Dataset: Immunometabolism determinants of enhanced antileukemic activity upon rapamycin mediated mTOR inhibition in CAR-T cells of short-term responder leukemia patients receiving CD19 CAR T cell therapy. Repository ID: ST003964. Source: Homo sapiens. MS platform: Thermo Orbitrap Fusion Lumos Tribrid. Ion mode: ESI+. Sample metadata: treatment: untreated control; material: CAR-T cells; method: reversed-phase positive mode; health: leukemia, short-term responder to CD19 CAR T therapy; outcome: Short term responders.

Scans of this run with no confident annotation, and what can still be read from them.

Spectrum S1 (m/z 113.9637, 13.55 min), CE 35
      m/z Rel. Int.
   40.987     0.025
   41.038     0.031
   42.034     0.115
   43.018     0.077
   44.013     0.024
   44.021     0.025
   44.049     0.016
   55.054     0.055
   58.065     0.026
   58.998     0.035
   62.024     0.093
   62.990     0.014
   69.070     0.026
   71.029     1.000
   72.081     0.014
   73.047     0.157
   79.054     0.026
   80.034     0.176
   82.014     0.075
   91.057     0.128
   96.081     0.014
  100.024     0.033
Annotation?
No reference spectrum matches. No confident formula.

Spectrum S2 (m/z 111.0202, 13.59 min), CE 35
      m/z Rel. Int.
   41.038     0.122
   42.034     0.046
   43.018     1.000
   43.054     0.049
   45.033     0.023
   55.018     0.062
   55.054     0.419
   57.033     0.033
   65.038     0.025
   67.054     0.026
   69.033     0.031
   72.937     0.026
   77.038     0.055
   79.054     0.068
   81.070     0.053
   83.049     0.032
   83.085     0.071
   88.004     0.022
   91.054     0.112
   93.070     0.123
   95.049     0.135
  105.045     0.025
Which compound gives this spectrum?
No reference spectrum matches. No confident formula. By mass alone: 55.018 C3H3O+, 43.018 C2H3O+.

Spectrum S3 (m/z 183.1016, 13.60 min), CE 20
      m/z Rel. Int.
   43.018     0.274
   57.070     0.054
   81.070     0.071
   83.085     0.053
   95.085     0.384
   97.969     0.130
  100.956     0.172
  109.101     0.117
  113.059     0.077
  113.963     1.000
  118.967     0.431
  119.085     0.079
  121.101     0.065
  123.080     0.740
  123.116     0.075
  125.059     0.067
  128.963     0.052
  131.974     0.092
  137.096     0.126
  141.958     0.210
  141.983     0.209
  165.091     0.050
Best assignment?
C10H15O3+; most likely C10H14O3 as [M+H]+. No structure assigned. Much of the strong signal is not assigned to this ion. The spectrum may be mixed.

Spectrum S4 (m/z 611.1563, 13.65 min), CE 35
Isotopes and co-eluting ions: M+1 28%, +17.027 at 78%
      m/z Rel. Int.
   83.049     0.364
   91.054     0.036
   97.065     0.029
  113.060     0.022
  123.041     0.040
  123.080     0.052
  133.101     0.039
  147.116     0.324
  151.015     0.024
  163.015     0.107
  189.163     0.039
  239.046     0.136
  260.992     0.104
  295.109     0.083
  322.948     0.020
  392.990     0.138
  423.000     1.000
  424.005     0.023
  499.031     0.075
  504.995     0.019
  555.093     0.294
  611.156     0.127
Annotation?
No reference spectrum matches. No confident formula. Losses from the precursor: C4H8 to 555.093. By mass alone: 147.116 C11H15+, 123.080 C8H11O+, 83.049 C5H7O+.

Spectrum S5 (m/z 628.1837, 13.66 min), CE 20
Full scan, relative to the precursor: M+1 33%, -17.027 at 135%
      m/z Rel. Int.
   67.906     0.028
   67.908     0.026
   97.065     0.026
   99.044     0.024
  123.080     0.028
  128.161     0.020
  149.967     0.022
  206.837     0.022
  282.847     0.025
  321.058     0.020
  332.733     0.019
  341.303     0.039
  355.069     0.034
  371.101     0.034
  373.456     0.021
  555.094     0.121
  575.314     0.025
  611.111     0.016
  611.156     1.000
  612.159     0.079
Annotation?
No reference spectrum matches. Formula candidates: C28H32F2NO13+, score 0.14. Losses from the precursor: NH3 to 611.156.

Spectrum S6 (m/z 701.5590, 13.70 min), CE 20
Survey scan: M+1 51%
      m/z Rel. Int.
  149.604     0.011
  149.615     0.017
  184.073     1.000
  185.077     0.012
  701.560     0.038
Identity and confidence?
C39H78N2O6P+; most likely C39H77N2O6P as [M+H]+. No structure assigned. Likely class: Sphingolipids. A better scan would help confirm this.
Peak formulas, by exact mass: 184.073 C5H15NO4P+ | 701.560 C39H78N2O6P+ (precursor)

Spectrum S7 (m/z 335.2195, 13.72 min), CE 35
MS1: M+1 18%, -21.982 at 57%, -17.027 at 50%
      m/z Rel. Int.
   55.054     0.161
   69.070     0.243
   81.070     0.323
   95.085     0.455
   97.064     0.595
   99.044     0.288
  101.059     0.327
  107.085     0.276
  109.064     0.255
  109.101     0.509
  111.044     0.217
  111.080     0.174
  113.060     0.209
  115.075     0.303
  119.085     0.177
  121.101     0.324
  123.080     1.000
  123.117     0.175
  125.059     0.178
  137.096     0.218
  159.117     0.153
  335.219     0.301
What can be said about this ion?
Tentative composition C18H32NaO4+. Another ion of the same compound would help confirm this.
Peak formulas, by exact mass: 55.054 C4H7+ | 69.070 C5H9+ | 81.070 C6H9+ | 95.085 C7H11+ | 97.064 C6H9O+ | 99.044 C5H7O2+ | 101.059 C5H9O2+ | 107.085 C8H11+ | 109.064 C7H9O+ | 109.101 C8H13+ | 111.044 C6H7O2+ | 111.080 C7H11O+ | 113.060 C6H9O2+ | 115.075 C6H11O2+ | 119.085 C9H11+ | 121.101 C9H13+ | 123.080 C8H11O+ | 123.117 C9H15+ | 125.059 C7H9O2+ | 137.096 C9H13O+ | 159.117 C12H15+ | 335.219 C18H32NaO4+ (precursor)

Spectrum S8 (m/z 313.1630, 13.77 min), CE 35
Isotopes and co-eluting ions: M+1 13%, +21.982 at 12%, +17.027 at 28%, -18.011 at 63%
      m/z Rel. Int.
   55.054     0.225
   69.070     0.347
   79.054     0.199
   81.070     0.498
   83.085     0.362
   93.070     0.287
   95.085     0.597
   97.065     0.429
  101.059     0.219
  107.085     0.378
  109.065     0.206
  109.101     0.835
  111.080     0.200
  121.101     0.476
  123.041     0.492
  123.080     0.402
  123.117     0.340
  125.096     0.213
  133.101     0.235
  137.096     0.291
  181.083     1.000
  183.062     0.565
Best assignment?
C14H26NaO6+; most likely C14H26O6 as [M+Na]+. No structure assigned.
Peak formulas, by exact mass: 55.054 C4H7+ | 69.070 C5H9+ | 79.054 C6H7+ | 81.070 C6H9+ | 83.085 C6H11+ | 93.070 C7H9+ | 95.085 C7H11+ | 97.065 C6H9O+ | 101.059 C5H9O2+ | 107.085 C8H11+ | 109.065 C7H9O+ | 109.101 C8H13+ | 111.080 C7H11O+ | 121.101 C9H13+ | 123.041 C5H8NaO2+ | 123.080 C8H11O+ | 123.117 C9H15+ | 125.096 C8H13O+ | 133.101 C10H13+ | 137.096 C9H13O+ | 181.083 C8H14NaO3+ | 183.062 C7H12NaO4+

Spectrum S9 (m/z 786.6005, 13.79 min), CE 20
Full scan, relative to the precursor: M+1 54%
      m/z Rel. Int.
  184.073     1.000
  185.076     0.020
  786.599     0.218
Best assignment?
Tentative composition C44H85NO8P+. Likely class: Glycerophospholipids.
Peak formulas, by exact mass: 184.073 C5H15NO4P+ | 786.599 C44H85NO8P+ (precursor)

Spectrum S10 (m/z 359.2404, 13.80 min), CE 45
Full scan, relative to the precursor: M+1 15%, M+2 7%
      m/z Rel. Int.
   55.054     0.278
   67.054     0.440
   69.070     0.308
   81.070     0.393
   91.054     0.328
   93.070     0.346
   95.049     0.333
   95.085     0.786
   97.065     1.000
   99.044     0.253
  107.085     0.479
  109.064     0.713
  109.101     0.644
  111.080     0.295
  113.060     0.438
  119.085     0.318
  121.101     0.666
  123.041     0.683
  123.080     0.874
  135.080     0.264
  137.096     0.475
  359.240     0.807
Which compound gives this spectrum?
C17H36NaO6+; most likely C17H36O6 as [M+Na]+. No structure assigned. Another ion of the same compound would help confirm this.
Peak formulas, by exact mass: 55.054 C4H7+ | 67.054 C5H7+ | 69.070 C5H9+ | 81.070 C6H9+ | 91.054 C7H7+ | 93.070 C7H9+ | 95.049 C6H7O+ | 95.085 C7H11+ | 97.065 C6H9O+ | 99.044 C5H7O2+ | 107.085 C8H11+ | 109.064 C7H9O+ | 109.101 C8H13+ | 111.080 C7H11O+ | 113.060 C6H9O2+ | 119.085 C9H11+ | 121.101 C9H13+ | 123.080 C8H11O+ | 135.080 C9H11O+ | 137.096 C9H13O+ | 359.240 C17H36NaO6+ (precursor)

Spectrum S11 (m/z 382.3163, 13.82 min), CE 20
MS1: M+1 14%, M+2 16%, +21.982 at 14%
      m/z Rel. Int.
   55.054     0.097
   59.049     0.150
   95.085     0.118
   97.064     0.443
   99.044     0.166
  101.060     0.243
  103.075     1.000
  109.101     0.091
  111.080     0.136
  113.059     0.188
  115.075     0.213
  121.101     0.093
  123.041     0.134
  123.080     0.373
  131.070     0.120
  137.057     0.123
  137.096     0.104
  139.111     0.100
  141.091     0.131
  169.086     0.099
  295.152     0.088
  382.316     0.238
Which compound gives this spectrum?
Tentative composition C19H44NO6+. The call may need more than this one scan.
Peak formulas, by exact mass: 55.054 C4H7+ | 59.049 C3H7O+ | 95.085 C7H11+ | 97.064 C6H9O+ | 99.044 C5H7O2+ | 101.060 C5H9O2+ | 103.075 C5H11O2+ | 109.101 C8H13+ | 111.080 C7H11O+ | 113.059 C6H9O2+ | 115.075 C6H11O2+ | 121.101 C9H13+ | 123.080 C8H11O+ | 131.070 C6H11O3+ | 137.096 C9H13O+ | 139.111 C9H15O+ | 141.091 C8H13O2+ | 169.086 C9H13O3+ | 382.316 C19H44NO6+ (precursor)

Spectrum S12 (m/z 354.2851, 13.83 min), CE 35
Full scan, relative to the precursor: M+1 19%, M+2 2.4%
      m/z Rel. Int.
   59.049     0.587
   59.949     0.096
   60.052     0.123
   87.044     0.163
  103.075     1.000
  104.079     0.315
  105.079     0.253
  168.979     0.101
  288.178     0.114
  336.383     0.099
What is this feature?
C17H40NO6+; most likely C17H36O6 as [M+NH4]+. No structure assigned. A better scan would help confirm this.
Structure candidates for C17H36O6 [M+NH4]+, most likely first: CCCCOCCOCCOCOCCOCCOCCCC (38%) | none of these (62%)
Peak formulas, by exact mass: 59.049 C3H7O+ | 87.044 C4H7O2+ | 103.075 C5H11O2+

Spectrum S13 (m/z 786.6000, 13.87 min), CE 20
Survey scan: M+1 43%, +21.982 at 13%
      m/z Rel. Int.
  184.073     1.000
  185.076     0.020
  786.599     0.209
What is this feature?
Tentative composition C44H85NO8P+. Likely class: Glycerophospholipids.
Peak formulas, by exact mass: 184.073 C5H15NO4P+ | 786.599 C44H85NO8P+ (precursor)

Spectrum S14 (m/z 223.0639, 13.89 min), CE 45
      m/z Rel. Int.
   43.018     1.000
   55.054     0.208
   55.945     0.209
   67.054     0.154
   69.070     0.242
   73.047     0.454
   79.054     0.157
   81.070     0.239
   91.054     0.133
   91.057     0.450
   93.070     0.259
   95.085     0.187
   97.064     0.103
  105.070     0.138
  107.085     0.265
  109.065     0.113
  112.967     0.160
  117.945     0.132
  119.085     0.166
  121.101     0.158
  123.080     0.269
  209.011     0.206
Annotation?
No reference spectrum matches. No confident formula. By mass alone: 119.085 C9H11+, 109.065 C7H9O+, 107.085 C8H11+, 105.070 C8H9+, 97.064 C6H9O+, 95.085 C7H11+, 93.070 C7H9+, 91.054 C7H7+, 81.070 C6H9+, 79.054 C6H7+, 69.070 C5H9+, 67.054 C5H7+, 55.054 C4H7+, 43.018 C2H3O+.

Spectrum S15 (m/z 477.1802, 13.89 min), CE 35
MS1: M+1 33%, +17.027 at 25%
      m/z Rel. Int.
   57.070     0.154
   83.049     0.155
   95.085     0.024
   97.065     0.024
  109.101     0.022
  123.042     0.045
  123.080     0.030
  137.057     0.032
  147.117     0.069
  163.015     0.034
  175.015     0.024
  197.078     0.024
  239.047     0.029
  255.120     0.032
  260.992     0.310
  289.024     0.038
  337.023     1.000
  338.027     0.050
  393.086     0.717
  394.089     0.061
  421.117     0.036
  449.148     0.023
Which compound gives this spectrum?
C21H35O8P2+; most likely C21H34O8P2 as [M+H]+. No structure assigned.
Structure candidates for C21H34O8P2 [M+H]+, most likely first: CCOP1(=O)OCC2(CO1)COP(=O)(Oc1ccc(C(C)(C)C)cc1C(C)(C)C)OC2 (in silico) (11%) | CCOP1(=O)OCC2(CO1)COP(=O)(Oc1c(C(C)(C)C)cccc1C(C)(C)C)OC2 (in silico) (4%) | none of these (85%)
Peak formulas, by exact mass: 57.070 C4H9+ | 83.049 C5H7O+ | 147.117 C11H15+ | 260.992 C5H11O8P2+ | 337.023 C11H15O8P2+ | 393.086 C15H23O8P2+ loss of C6H12
